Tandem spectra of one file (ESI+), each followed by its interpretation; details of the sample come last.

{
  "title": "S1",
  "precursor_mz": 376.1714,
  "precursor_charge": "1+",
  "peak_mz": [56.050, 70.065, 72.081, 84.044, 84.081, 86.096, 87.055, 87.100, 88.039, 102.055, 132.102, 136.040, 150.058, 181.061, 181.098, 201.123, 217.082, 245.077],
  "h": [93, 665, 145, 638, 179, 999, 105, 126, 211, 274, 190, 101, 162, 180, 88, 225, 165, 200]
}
C15H26N3O8+; most likely C15H25N3O8 as [M+H]+. No structure assigned. Class: Polypeptides. Estimated probability 0.94. Retention 74 s.
Peak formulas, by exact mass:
- 245.077 = C9H13N2O6+
- 217.082 = C8H13N2O5+
- 201.123 = C9H17N2O3+
- 181.098 = C9H13N2O2+
- 181.061 = C8H9N2O3+
- 136.040 = C7H6NO2+
- 132.102 = C6H14NO2+
- 102.055 = C4H8NO2+
- 88.039 = C3H6NO2+
- 87.055 = C3H7N2O+
- 86.096 = C5H12N+
- 84.081 = C5H10N+
- 84.044 = C4H6NO+
- 72.081 = C4H10N+
- 70.065 = C4H8N+
- 56.050 = C3H6N+
Possible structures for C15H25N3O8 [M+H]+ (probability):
- Asp-Glu-Ile, CCC(C)C(NC(=O)C(CCC(=O)O)NC(=O)C(N)CC(=O)O)C(=O)O: 0.12
- Asp-Glu-Leu, CC(C)CC(NC(=O)C(CCC(=O)O)NC(=O)C(N)CC(=O)O)C(=O)O: 0.10
- Glu-Asp-Leu, CC(C)CC(NC(=O)C(CC(=O)O)NC(=O)C(N)CCC(=O)O)C(=O)O: 0.03
- something else: 0.75

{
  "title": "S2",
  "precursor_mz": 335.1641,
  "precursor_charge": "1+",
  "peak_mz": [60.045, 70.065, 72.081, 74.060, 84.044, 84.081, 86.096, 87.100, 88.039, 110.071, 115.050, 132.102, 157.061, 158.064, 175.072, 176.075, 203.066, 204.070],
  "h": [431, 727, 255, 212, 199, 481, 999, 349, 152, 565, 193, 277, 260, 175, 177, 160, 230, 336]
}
Best ion formula, uncertain: C13H24N3O7+. What was isolated is the M+1 isotope of that ion. Estimated probability 0.73. Retention 74 s.

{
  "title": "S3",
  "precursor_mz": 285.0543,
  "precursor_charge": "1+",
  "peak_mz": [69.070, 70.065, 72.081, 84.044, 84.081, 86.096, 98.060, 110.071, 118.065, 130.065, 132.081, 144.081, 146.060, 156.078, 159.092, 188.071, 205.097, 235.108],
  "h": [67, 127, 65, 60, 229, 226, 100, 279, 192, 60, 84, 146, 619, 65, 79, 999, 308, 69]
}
[M+H]+ of C11H12N2O5S, probably 3-(1H-indol-3-yl)-2-(sulfoamino)propanoic acid, O=C(O)C(Cc1c[nH]c2ccccc12)NS(=O)(=O)O. Estimated probability 0.72. Retention 64 s.
Peak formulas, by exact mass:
- 205.097 = C11H13N2O2+ from *NC(Cc1c[nH]c2ccccc12)C(=O)O
- 188.071 = C11H10NO2+ from *C(Cc1c[nH]c2ccccc12)C(=O)O
- 159.092 = C10H11N2+ tryptophan immonium
- 146.060 = C9H8NO+
- 144.081 = C10H10N+
- 132.081 = C9H10N+ from *Cc1c[nH]c2ccccc12
- 130.065 = C9H8N+ indolylmethyl (quinolinium)
- 118.065 = C8H8N+ from *c1c[nH]c2ccccc12
- 98.060 = C5H8NO+
- 84.081 = C5H10N+
- 84.044 = C4H6NO+
- 70.065 = C4H8N+
- 69.070 = C5H9+
Possible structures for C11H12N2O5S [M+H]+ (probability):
- 3-(1H-indol-3-yl)-2-(sulfoamino)propanoic acid, O=C(O)C(Cc1c[nH]c2ccccc12)NS(=O)(=O)O: 0.72
- something else: 0.28

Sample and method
Organism: Mus musculus
Mass spectrometer: Q Exactive
Study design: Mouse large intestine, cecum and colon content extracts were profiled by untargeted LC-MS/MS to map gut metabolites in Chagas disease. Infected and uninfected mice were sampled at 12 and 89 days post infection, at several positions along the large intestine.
Sample metadata: material: colon contents; method: reverse phase C8, positive ESI, Q Exactive Plus, ddMS2; time: 89 days post infection; treatment: uninfected control
Project: Mice GIMap Large-Intestine Positive
